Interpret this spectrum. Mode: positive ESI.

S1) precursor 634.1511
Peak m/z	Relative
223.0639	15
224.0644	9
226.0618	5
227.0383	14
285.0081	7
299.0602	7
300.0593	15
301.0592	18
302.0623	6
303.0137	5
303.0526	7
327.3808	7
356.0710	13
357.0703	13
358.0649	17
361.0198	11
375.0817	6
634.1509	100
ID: Ranked ion formulas (unconfirmed): C30H29NNaO13+ (score 0.08, explains 96%). Retention time: 495 s.

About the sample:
Mass spectrometer: maXis
Study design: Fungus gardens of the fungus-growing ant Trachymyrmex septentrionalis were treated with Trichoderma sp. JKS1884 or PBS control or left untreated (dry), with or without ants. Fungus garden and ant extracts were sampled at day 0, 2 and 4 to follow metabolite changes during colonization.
Run type: blank
Study: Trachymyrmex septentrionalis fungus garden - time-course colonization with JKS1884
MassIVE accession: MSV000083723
